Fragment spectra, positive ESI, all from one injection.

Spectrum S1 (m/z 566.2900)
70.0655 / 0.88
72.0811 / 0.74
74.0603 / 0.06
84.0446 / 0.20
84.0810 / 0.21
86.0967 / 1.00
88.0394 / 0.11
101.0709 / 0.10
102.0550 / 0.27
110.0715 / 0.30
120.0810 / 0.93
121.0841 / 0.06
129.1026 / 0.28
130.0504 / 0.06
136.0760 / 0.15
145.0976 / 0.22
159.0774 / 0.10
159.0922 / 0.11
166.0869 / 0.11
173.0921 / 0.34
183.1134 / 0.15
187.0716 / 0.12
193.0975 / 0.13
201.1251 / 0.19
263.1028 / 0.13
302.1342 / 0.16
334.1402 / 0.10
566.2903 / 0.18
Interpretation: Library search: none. Formula candidates: C28H44N3O7S+, score 0.23. Fragments with one fitting formula: 173.0921 C7H13N2O3+, 166.0869 C9H12NO2+, 159.0922 C10H11N2+, 145.0976 C6H13N2O2+, 136.0760 C8H10NO+, 130.0504 C5H8NO3+, 120.0810 C8H10N+, 110.0715 C5H8N3+, 102.0550 C4H8NO2+, 101.0709 C4H9N2O+, 88.0394 C3H6NO2+, 86.0967 C5H12N+, 84.0810 C5H10N+, 84.0446 C4H6NO+, 74.0603 C3H8NO+, 72.0811 C4H10N+, 70.0655 C4H8N+. Often a marker: 136.0760 (tyrosine immonium), 120.0810 (phenylalanine immonium), 110.0715 (histidine immonium); isomers are possible. Observed at 159 s.

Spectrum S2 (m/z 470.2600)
70.0655 / 1.00 C4H8N+
72.0811 / 0.25 C4H10N+
84.0446 / 0.35 C4H6NO+
84.0810 / 0.37 C5H10N+
86.0966 / 0.98 C5H12N+
88.0393 / 0.08 C3H6NO2+
89.0710 / 0.07 C3H9N2O+
101.0711 / 0.67 C4H9N2O+
102.0551 / 0.07 C4H8NO2+
110.0715 / 0.22 C5H8N3+
116.0706 / 0.07 C5H10NO2+
120.0808 / 0.13 C8H10N+
129.1023 / 0.42
136.0759 / 0.07 C8H10NO+
141.1025 / 0.06 C7H13N2O+
147.1127 / 0.08 C6H15N2O2+
156.0760 / 0.08 C6H10N3O2+
183.1492 / 0.08 C10H19N2O+
197.1288 / 0.07 C10H17N2O2+
199.1808 / 0.07 C11H23N2O+
201.1236 / 0.80 C9H17N2O3+
215.1396 / 0.12 C10H19N2O3+
229.1195 / 0.25 C10H17N2O4+
229.1549 / 0.56 C11H21N2O3+
242.1499 / 0.07 C11H20N3O3+
244.1656 / 0.16 C11H22N3O3+
246.1456 / 0.06 C10H20N3O4+
357.1781 / 0.15 C15H25N4O6+
Interpretation: Best ion formula, uncertain: C21H36N5O7+. A better scan would help confirm this. Observed at 160 s.

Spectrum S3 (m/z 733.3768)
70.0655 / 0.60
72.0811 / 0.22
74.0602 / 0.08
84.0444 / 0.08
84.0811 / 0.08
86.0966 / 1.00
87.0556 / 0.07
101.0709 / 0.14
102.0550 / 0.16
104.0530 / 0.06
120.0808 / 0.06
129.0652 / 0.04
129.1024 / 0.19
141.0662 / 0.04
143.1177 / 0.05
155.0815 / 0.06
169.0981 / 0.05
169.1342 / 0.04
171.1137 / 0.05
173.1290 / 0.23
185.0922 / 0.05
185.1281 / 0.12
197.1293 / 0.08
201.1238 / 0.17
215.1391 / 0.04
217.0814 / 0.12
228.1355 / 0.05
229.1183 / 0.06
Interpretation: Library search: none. Formula candidates: C34H57N2O15+, score 0.14. Fragments with one fitting formula: 173.1290 C8H17N2O2+, 155.0815 C7H11N2O2+, 120.0808 C8H10N+, 102.0550 C4H8NO2+, 101.0709 C4H9N2O+, 87.0556 C3H7N2O+, 86.0966 C5H12N+, 84.0811 C5H10N+, 84.0444 C4H6NO+, 74.0602 C3H8NO+, 72.0811 C4H10N+, 70.0655 C4H8N+. Often a marker: 86.0966 (leucine or isoleucine immonium), 70.0655 (proline immonium); isomers are possible. Observed at 160 s.

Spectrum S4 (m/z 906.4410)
70.0653 / 0.13 C4H8N+
74.0603 / 0.13 C3H8NO+
86.0966 / 0.95 C5H12N+
87.0555 / 0.20 C3H7N2O+
102.0550 / 0.25 C4H8NO2+
129.1021 / 0.12
131.0812 / 0.11 C5H11N2O2+
141.0661 / 0.27 C6H9N2O2+
157.1341 / 0.12 C8H17N2O+
159.0766 / 0.18 C6H11N2O3+
173.1286 / 1.00 C8H17N2O2+
183.1130 / 0.06 C9H15N2O2+
185.1284 / 0.11 C9H17N2O2+
187.0714 / 0.18 C7H11N2O4+
197.1289 / 0.06 C10H17N2O2+
201.1236 / 0.59 C9H17N2O3+
213.0877 / 0.06
215.1399 / 0.17 C10H19N2O3+
228.0977 / 0.11 C9H14N3O4+
231.0979 / 0.10 C9H15N2O5+
237.1250 / 0.06
238.0834 / 0.11
244.0931 / 0.06 C9H14N3O5+
254.1492 / 0.06
256.0938 / 0.31
270.1091 / 0.16
274.1037 / 0.06 C10H16N3O6+
385.1363 / 0.06
Interpretation: Best ion formula, uncertain: C37H64N9O17+. Observed at 160 s.

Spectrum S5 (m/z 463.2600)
69.0702 / 0.03
70.0655 / 0.14 C4H8N+
72.0811 / 0.23 C4H10N+
74.0604 / 0.03
84.0445 / 0.02
84.0810 / 0.03
86.0966 / 1.00 C5H12N+
87.0998 / 0.03
104.0530 / 0.03
110.0714 / 0.07 C5H8N3+
120.0807 / 0.04 C8H10N+
128.1071 / 0.06 C7H14NO+
129.1022 / 0.03
150.0585 / 0.09 C5H12NO2S+
159.0923 / 0.02
169.1339 / 0.03
173.1287 / 0.11 C8H17N2O2+
183.1129 / 0.12 C9H15N2O2+
187.1443 / 0.13 C9H19N2O2+
197.1289 / 0.03
201.1235 / 0.11 C9H17N2O3+
215.1396 / 0.06 C10H19N2O3+
254.1123 / 0.02
263.1424 / 0.18 C11H23N2O3S+
296.1971 / 0.08 C15H26N3O3+
367.1954 / 0.03
Interpretation: Likely formula C20H38N4O6S ([M+H]+, ion C20H39N4O6S+). Observed at 161 s.

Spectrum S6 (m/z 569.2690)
70.0655 / 1.00 C4H8N+
72.0811 / 0.40 C4H10N+
74.0603 / 0.07 C3H8NO+
84.0445 / 0.14 C4H6NO+
84.0809 / 0.18 C5H10N+
86.0966 / 0.79 C5H12N+
101.0710 / 0.09 C4H9N2O+
102.0550 / 0.08 C4H8NO2+
110.0714 / 0.35 C5H8N3+
116.0707 / 0.08 C5H10NO2+
120.0807 / 0.11 C8H10N+
123.0531 / 0.08 C4H8N2NaO+
129.1024 / 0.30
136.0759 / 0.08 C8H10NO+
169.1338 / 0.12 C9H17N2O+
173.0924 / 0.07 C7H13N2O3+
183.1124 / 0.08 C9H15N2O2+
183.1492 / 0.09 C10H19N2O+
185.1651 / 0.09 C10H21N2O+
197.1285 / 0.09 C10H17N2O2+
201.1238 / 0.10 C9H17N2O3+
215.1395 / 0.12 C10H19N2O3+
270.1460 / 0.15
294.1438 / 0.08
413.1787 / 0.08
466.2439 / 0.21
551.2574 / 0.08 C26H36N6NaO6+ loss of H2O
569.2685 / 0.55 precursor
Interpretation: Likely formula C26H38N6O7 ([M+Na]+, ion C26H38N6NaO7+). Another ion of the same compound would help confirm this. Observed at 161 s.

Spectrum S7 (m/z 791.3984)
70.0655 / 1.00 C4H8N+
72.0812 / 0.21 C4H10N+
74.0604 / 0.06 C3H8NO+
84.0447 / 0.10 C4H6NO+
86.0966 / 0.77 C5H12N+
120.0814 / 0.06 C8H10N+
129.1026 / 0.05
136.0759 / 0.15 C8H10NO+
141.1022 / 0.12 C7H13N2O+
145.0972 / 0.13 C6H13N2O2+
150.0586 / 0.05 C5H12NO2S+
157.0976 / 0.12 C7H13N2O2+
167.0820 / 0.12
173.0924 / 0.36 C7H13N2O3+
183.1494 / 0.46 C10H19N2O+
185.0921 / 0.12
186.1243 / 0.16 C8H16N3O2+
189.0867 / 0.05 C7H13N2O4+
211.1446 / 0.27
214.1195 / 0.11 C9H16N3O3+
241.1543 / 0.05 C12H21N2O3+
251.1064 / 0.11
265.1184 / 0.05
268.1296 / 0.12 C12H18N3O4+
286.1763 / 0.14 C13H24N3O4+
293.1135 / 0.05
311.1710 / 0.05
435.1917 / 0.32
Interpretation: Likely formula C33H58N8O12S ([M+H]+, ion C33H59N8O12S+). A better scan would help confirm this. Observed at 162 s.

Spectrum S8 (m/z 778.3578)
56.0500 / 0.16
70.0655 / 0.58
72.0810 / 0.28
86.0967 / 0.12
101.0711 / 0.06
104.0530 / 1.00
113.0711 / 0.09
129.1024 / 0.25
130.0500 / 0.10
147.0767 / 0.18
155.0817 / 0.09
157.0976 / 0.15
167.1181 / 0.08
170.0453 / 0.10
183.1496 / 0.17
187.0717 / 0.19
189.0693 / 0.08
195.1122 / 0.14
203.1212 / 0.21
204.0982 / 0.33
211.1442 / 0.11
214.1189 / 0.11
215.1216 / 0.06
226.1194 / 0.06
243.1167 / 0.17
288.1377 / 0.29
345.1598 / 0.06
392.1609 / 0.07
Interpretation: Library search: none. No confident formula. Fragments with one fitting formula: 167.1181 C9H15N2O+, 157.0976 C7H13N2O2+, 155.0817 C7H11N2O2+, 147.0767 C5H11N2O3+, 130.0500 C5H8NO3+, 113.0711 C5H9N2O+, 101.0711 C4H9N2O+, 86.0967 C5H12N+, 72.0810 C4H10N+, 70.0655 C4H8N+, 56.0500 C3H6N+. Often a marker: 70.0655 (proline immonium); isomers are possible. Observed at 162 s.

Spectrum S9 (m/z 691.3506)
70.0655 / 0.53 C4H8N+
72.0811 / 0.14 C4H10N+
74.0605 / 0.11 C3H8NO+
84.0445 / 0.10 C4H6NO+
84.0810 / 0.22 C5H10N+
86.0966 / 0.70 C5H12N+
87.0554 / 0.03
88.0397 / 0.06 C3H6NO2+
101.0710 / 0.05 C4H9N2O+
102.0553 / 0.14 C4H8NO2+
110.0714 / 0.08 C5H8N3+
120.0810 / 0.11 C8H10N+
129.1024 / 0.41
141.1021 / 0.03
147.1132 / 0.06 C6H15N2O2+
155.0813 / 0.03
183.1129 / 0.06 C9H15N2O2+
185.0918 / 0.12 C8H13N2O3+
187.1445 / 0.17 C9H19N2O2+
197.1284 / 0.08 C10H17N2O2+
198.0880 / 0.03
201.1236 / 1.00 C9H17N2O3+
203.1028 / 0.06 C8H15N2O4+
213.0874 / 0.07 C9H13N2O4+
215.1393 / 0.20 C10H19N2O3+
221.1130 / 0.07 C8H17N2O5+
229.1185 / 0.40 C10H17N2O4+
358.1615 / 0.33 C15H24N3O7+
Interpretation: Best ion formula, uncertain: C29H51N6O13+. Observed at 162 s.

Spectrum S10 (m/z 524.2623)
70.0655 / 0.42 C4H8N+
72.0811 / 0.22 C4H10N+
74.0603 / 0.08 C3H8NO+
84.0445 / 0.14 C4H6NO+
84.0809 / 0.16 C5H10N+
86.0966 / 1.00 C5H12N+
102.0550 / 0.13 C4H8NO2+
110.0714 / 0.17 C5H8N3+
120.0809 / 0.71 C8H10N+
121.0844 / 0.07
129.1022 / 0.13
132.1020 / 0.08 C6H14NO2+
136.0760 / 0.22 C8H10NO+
166.0867 / 0.07 C9H12NO2+
187.1439 / 0.12 C9H19N2O2+
197.1287 / 0.08 C10H17N2O2+
201.1234 / 0.08 C9H17N2O3+
215.1394 / 0.08 C10H19N2O3+
221.1282 / 0.14 C12H17N2O2+
229.1177 / 0.09 C10H17N2O4+
243.1339 / 0.08 C11H19N2O4+
249.1222 / 0.11
249.1600 / 0.08 C14H21N2O2+
265.1546 / 0.28 C14H21N2O3+
279.1704 / 0.11 C15H23N2O3+
293.1492 / 0.11 C15H21N2O4+
295.1653 / 0.17 C15H23N2O4+
313.1764 / 0.07 C15H25N2O5+
Interpretation: Best ion formula, uncertain: C25H38N3O9+. Another ion of the same compound would help confirm this. Observed at 163 s.

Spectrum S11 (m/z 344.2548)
69.0702 / 0.02
70.0655 / 0.13 C4H8N+
71.0689 / 0.02
72.0811 / 0.34 C4H10N+
86.0966 / 1.00 C5H12N+
87.0998 / 0.03
110.0716 / 0.02
143.1181 / 0.03
183.1496 / 0.03
184.1534 / 0.02
185.1651 / 0.44 C10H21N2O+
199.1807 / 0.11 C11H23N2O+
213.1602 / 0.12 C11H21N2O2+
227.1756 / 0.04
231.1709 / 0.03
245.1857 / 0.03
Interpretation: [M+H]+ of C17H33N3O4; a weak lead is Val-Leu-Ile, CCC(C)C(NC(=O)C(CC(C)C)NC(=O)C(N)C(C)C)C(=O)O or something close to it. Observed at 163 s.
Chance of each structure for C17H33N3O4 [M+H]+: Val-Ile-Ile, CCC(C)C(NC(=O)C(NC(=O)C(N)C(C)C)C(C)CC)C(=O)O (6%) | Val-Ile-Leu, CCC(C)C(NC(=O)C(N)C(C)C)C(=O)NC(CC(C)C)C(=O)O (4%) | Val-Leu-Ile, CCC(C)C(NC(=O)C(CC(C)C)NC(=O)C(N)C(C)C)C(=O)O (3%) | something else (87%)

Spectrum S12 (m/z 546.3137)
70.0655 / 0.41 C4H8N+
72.0811 / 0.16 C4H10N+
74.0604 / 0.05 C3H8NO+
84.0445 / 0.09 C4H6NO+
84.0811 / 0.05 C5H10N+
86.0966 / 1.00 C5H12N+
87.0999 / 0.07
102.0550 / 0.14 C4H8NO2+
110.0713 / 0.07 C5H8N3+
132.1020 / 0.11 C6H14NO2+
142.1228 / 0.08 C8H16NO+
143.1180 / 0.08 C7H15N2O+
145.0974 / 0.08 C6H13N2O2+
155.0816 / 0.12 C7H11N2O2+
157.1339 / 0.05 C8H17N2O+
169.1338 / 0.12 C9H17N2O+
173.0923 / 0.31 C7H13N2O3+
185.1287 / 0.06 C9H17N2O2+
187.1444 / 0.15 C9H19N2O2+
197.1286 / 0.55 C10H17N2O2+
199.1808 / 0.09 C11H23N2O+
201.0872 / 0.34 C8H13N2O4+
201.1232 / 0.06 C9H17N2O3+
215.1393 / 0.14 C10H19N2O3+
243.1341 / 0.22 C11H19N2O4+
268.1655 / 0.15 C13H22N3O3+
272.1597 / 0.11
415.2195 / 0.06 C18H31N4O7+
Interpretation: Best ion formula, uncertain: C24H44N5O9+. Another ion of the same compound would help confirm this. Observed at 163 s.

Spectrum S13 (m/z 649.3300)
70.0655 / 0.86 C4H8N+
72.0812 / 1.00 C4H10N+
84.0447 / 0.12 C4H6NO+
84.0809 / 0.25 C5H10N+
86.0966 / 0.56 C5H12N+
87.0555 / 0.09 C3H7N2O+
102.0552 / 0.10 C4H8NO2+
110.0713 / 0.18 C5H8N3+
120.0809 / 0.62 C8H10N+
129.1024 / 0.38
136.0760 / 0.12 C8H10NO+
141.1025 / 0.08 C7H13N2O+
143.1182 / 0.09 C7H15N2O+
157.0974 / 0.19 C7H13N2O2+
169.0974 / 0.08 C8H13N2O2+
172.0720 / 0.17 C6H10N3O3+
177.1025 / 0.05 C10H13N2O+
183.0766 / 0.10 C8H11N2O3+
187.1082 / 0.05 C8H15N2O3+
201.1233 / 0.08 C9H17N2O3+
212.1033 / 0.05 C9H14N3O3+
214.1184 / 0.10 C9H16N3O3+
223.1080 / 0.09 C11H15N2O3+
231.1491 / 0.15 C14H19N2O+
271.1412 / 0.05
279.1335 / 0.25 C14H19N2O4+
319.1410 / 0.15
325.1879 / 0.09
Interpretation: Likely formula C29H44N8O9 ([M+H]+, ion C29H45N8O9+). Observed at 164 s.

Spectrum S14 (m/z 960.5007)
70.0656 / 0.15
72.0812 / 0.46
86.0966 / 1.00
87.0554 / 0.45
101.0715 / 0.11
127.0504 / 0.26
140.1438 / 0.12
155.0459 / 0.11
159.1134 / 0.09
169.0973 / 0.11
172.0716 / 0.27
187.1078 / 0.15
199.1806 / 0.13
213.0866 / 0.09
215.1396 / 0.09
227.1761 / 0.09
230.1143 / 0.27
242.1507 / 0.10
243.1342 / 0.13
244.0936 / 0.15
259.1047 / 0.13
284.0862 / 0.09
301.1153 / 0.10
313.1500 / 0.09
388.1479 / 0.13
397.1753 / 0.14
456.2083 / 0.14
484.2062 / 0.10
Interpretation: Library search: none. No confident formula. Fragments with one fitting formula: 172.0716 C6H10N3O3+, 169.0973 C8H13N2O2+, 159.1134 C7H15N2O2+, 155.0459 C6H7N2O3+, 140.1438 C9H18N+, 127.0504 C5H7N2O2+, 101.0715 C4H9N2O+, 87.0554 C3H7N2O+, 86.0966 C5H12N+, 72.0812 C4H10N+, 70.0656 C4H8N+. Often a marker: 86.0966 (leucine or isoleucine immonium), 70.0656 (proline immonium); isomers are possible. Observed at 164 s.

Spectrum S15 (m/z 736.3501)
56.0500 / 0.07 C3H6N+
70.0655 / 0.49 C4H8N+
72.0813 / 0.25 C4H10N+
74.0603 / 0.24 C3H8NO+
84.0446 / 0.06 C4H6NO+
84.0811 / 0.07 C5H10N+
86.0967 / 0.39 C5H12N+
101.0711 / 0.22 C4H9N2O+
104.0530 / 0.39
110.0714 / 0.07 C5H8N3+
118.0866 / 0.06 C5H12NO2+
120.0810 / 0.15 C8H10N+
127.0866 / 0.14 C6H11N2O+
129.1024 / 0.07
136.0760 / 0.16 C8H10NO+
145.0977 / 0.33 C6H13N2O2+
173.0925 / 0.42 C7H13N2O3+
173.1287 / 1.00 C8H17N2O2+
175.0910 / 0.06
201.1236 / 0.45 C9H17N2O3+
233.1139 / 0.13
247.0747 / 0.18
249.1600 / 0.12 C14H21N2O2+
284.1595 / 0.32 C11H20N6O3+•
302.1719 / 0.13
355.1979 / 0.23
373.2101 / 0.12
419.1602 / 0.17
Interpretation: Best ion formula, uncertain: C33H50N7O12+. A better scan would help confirm this. Observed at 164 s.

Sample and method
Sample origin: Mus musculus
Mass spectrometer: Q Exactive
Preparation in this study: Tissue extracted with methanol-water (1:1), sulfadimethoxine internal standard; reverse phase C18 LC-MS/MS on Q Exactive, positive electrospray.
Material: jejunum
Extract: methanol-water (1:1)
Method: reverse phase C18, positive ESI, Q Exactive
Title: ABX 3D Mouse Plates 1-16
Tags: 3DMouse
Accession: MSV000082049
